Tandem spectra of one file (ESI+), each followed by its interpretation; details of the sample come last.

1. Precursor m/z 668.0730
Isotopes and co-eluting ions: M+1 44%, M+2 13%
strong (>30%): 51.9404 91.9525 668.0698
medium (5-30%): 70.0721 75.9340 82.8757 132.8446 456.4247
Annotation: Reads as inorganic or metal-containing ion. Elutes at 0.6 min. CE 53.

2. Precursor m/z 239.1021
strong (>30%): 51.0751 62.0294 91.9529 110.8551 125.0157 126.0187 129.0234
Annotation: Tentative composition C11H15N2O4+. This scan alone may not settle the call. Some main peaks are unassigned, so the spectrum may be mixed. Elutes at 0.6 min. CE 53.

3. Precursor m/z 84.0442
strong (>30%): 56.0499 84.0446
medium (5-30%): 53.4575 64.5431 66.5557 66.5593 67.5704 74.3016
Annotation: The ion is C4H6NO+. This scan alone may not settle the call. The spectrum may be mixed. Elutes at 0.6 min. CE 53.

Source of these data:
Organism: Rattus norvegicus
Acquired on: Thermo Q Exactive Orbitrap
This injection: treatment: vehicle (saline); health: control (group housed); time: 3 weeks treatment; material: serum; group: Control; chromatography: HILIC; SeQuant ZIC-HILIC (150 x 2.1mm,5um)
Title: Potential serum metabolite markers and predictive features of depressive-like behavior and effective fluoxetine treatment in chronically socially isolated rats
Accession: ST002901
